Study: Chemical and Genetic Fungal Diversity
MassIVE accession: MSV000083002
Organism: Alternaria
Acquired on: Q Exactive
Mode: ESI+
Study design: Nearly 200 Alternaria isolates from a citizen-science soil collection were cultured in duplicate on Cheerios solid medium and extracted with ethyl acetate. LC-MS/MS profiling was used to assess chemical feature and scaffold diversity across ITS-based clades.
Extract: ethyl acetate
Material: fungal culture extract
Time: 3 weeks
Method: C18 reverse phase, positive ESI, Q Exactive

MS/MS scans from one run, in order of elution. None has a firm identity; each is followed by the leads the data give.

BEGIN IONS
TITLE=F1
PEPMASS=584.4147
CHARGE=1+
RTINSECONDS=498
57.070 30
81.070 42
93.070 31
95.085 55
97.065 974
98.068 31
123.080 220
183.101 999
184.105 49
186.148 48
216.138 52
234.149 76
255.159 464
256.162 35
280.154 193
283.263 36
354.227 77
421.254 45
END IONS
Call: Ion formula probably C32H58NO8+. Confidence 0.51.
Peak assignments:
354.227: C19H32NO5+
280.154: C15H22NO4+
255.159: C14H23O4+
234.149: C14H20NO2+
216.138: C14H18NO+
186.148: C10H20NO2+
183.101: C10H15O3+
123.080: C8H11O+
97.065: C6H9O+
95.085: C7H11+
81.070: C6H9+

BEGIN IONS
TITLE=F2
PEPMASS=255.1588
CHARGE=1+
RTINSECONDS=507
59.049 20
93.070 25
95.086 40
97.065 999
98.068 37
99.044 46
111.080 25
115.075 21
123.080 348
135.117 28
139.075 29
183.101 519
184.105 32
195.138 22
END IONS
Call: Likely formula C14H22O4 ([M+H]+, ion C14H23O4+). Confidence 0.84.
Peak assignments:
183.101: C10H15O3+
123.080: C8H11O+
99.044: C5H7O2+
97.065: C6H9O+

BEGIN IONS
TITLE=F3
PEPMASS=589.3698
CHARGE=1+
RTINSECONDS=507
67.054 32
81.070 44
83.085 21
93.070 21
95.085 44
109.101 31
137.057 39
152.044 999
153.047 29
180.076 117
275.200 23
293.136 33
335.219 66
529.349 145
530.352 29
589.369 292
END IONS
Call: Precursor loses C2H4O2 to 529.349. Ranked ion formulas (unconfirmed): C32H54NaO8+ 0.34.

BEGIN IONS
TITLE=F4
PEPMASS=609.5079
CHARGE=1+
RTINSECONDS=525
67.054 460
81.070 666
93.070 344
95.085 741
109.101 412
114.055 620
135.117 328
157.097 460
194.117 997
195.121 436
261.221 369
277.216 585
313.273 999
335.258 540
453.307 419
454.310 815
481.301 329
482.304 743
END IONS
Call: Likely formula C37H68O6 ([M+H]+, ion C37H69O6+). Confidence 0.76.
Peak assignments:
335.258: C21H35O3+
313.273: C19H37O3+
277.216: C18H29O2+
261.221: C18H29O+
135.117: C10H15+
109.101: C8H13+
95.085: C7H11+
93.070: C7H9+
81.070: C6H9+
67.054: C5H7+

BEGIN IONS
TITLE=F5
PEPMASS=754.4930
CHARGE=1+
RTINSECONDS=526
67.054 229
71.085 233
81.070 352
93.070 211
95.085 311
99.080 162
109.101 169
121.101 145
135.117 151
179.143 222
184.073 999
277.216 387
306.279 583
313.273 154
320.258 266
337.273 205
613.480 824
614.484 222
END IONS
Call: Low-mass fragments fit 135.117 C10H15+, 109.101 C8H13+, 99.080 C6H11O+, 95.085 C7H11+, 93.070 C7H9+, 81.070 C6H9+, 71.085 C5H11+, 67.054 C5H7+.

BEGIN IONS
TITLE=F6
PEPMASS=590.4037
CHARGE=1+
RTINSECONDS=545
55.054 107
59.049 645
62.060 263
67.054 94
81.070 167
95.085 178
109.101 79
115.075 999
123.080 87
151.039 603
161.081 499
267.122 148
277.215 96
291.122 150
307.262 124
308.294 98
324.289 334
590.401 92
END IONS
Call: Ion formula probably C34H56NO7+. Confidence 0.51.
Peak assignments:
590.401: C34H56NO7+ precursor
324.289: C20H38NO2+
308.294: C20H38NO+
307.262: C20H35O2+
291.122: C16H19O5+
277.215: C18H29O2+
267.122: C14H19O5+
161.081: C7H13O4+
151.039: C8H7O3+
123.080: C8H11O+
115.075: C6H11O2+
109.101: C8H13+
95.085: C7H11+
81.070: C6H9+
67.054: C5H7+
62.060: C2H8NO+
59.049: C3H7O+
55.054: C4H7+

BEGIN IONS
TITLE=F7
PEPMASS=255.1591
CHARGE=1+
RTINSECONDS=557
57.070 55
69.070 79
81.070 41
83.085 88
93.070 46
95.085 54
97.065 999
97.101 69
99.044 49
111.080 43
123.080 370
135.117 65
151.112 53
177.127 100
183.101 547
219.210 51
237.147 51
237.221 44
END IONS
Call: Likely formula C14H22O4 ([M+H]+, ion C14H23O4+). Confidence 0.81.
Peak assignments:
183.101: C10H15O3+
177.127: C12H17O+
151.112: C10H15O+
135.117: C10H15+
123.080: C8H11O+
111.080: C7H11O+
99.044: C5H7O2+
97.101: C7H13+
97.065: C6H9O+
95.085: C7H11+
93.070: C7H9+
83.085: C6H11+
81.070: C6H9+
69.070: C5H9+
57.070: C4H9+

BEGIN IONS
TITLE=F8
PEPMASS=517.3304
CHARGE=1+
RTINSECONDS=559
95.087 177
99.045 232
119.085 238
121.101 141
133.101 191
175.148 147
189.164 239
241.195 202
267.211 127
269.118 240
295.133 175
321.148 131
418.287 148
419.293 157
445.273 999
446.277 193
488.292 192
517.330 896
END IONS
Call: Ranked ion formulas (unconfirmed): C34H45O4+ 0.51. Under C34H45O4+: fragments: 445.273 C30H37O3+, 419.293 C29H39O2+, 321.148 C21H21O3+, 295.133 C19H19O3+, 267.211 C20H27+, 241.195 C18H25+, 189.164 C14H21+, 175.148 C13H19+, 133.101 C10H13+, 119.085 C9H11+.

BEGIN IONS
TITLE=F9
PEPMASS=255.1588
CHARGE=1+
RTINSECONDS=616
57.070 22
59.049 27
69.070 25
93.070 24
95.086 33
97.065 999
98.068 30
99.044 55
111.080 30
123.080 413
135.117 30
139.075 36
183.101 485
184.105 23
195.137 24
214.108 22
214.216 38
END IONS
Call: Likely formula C14H22O4 ([M+H]+, ion C14H23O4+). Confidence 0.84.
Peak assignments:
183.101: C10H15O3+
123.080: C8H11O+
99.044: C5H7O2+
97.065: C6H9O+

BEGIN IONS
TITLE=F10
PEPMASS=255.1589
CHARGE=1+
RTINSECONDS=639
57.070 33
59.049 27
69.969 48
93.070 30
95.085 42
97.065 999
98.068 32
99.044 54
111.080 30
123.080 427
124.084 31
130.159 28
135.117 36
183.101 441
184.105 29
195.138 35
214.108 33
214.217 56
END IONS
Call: Likely formula C14H22O4 ([M+H]+, ion C14H23O4+). Confidence 0.83.
Peak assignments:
183.101: C10H15O3+
123.080: C8H11O+
99.044: C5H7O2+
97.065: C6H9O+
95.085: C7H11+

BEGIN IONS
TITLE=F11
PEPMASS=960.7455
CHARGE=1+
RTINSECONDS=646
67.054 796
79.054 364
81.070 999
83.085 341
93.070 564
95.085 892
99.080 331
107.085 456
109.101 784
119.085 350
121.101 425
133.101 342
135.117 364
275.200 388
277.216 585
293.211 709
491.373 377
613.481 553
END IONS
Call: Low-mass fragments fit 135.117 C10H15+, 133.101 C10H13+, 119.085 C9H11+, 109.101 C8H13+, 107.085 C8H11+, 99.080 C6H11O+, 95.085 C7H11+, 93.070 C7H9+, 83.085 C6H11+, 81.070 C6H9+, 79.054 C6H7+, 67.054 C5H7+.

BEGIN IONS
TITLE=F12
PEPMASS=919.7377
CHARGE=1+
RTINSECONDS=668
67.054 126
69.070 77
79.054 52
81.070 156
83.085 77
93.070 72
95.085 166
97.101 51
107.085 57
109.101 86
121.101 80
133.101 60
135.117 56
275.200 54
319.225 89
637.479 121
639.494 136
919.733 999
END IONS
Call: Likely formula C57H100O7 ([M+Na]+, ion C57H100NaO7+). Confidence 0.75.
Peak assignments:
919.733: C57H100NaO7+ precursor
639.494: C39H68NaO5+
637.479: C39H66NaO5+
319.225: C18H32NaO3+
275.200: C18H27O2+
135.117: C10H15+
133.101: C10H13+
109.101: C8H13+
107.085: C8H11+
97.101: C7H13+
95.085: C7H11+
93.070: C7H9+
83.085: C6H11+
81.070: C6H9+
79.054: C6H7+
69.070: C5H9+
67.054: C5H7+

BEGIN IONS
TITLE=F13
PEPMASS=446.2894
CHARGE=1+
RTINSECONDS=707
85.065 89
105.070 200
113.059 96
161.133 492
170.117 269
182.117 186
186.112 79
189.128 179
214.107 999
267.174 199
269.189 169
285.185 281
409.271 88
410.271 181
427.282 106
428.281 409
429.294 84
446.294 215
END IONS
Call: Likely formula C26H39NO5 ([M+H]+, ion C26H40NO5+). Confidence 0.88.
Peak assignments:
446.294: C26H40NO5+ precursor
285.185: C19H25O2+
269.189: C19H25O+
267.174: C19H23O+
214.107: C10H16NO4+
189.128: C13H17O+
186.112: C9H16NO3+
182.117: C10H16NO2+
170.117: C9H16NO2+
161.133: C12H17+
113.059: C6H9O2+
105.070: C8H9+
85.065: C5H9O+
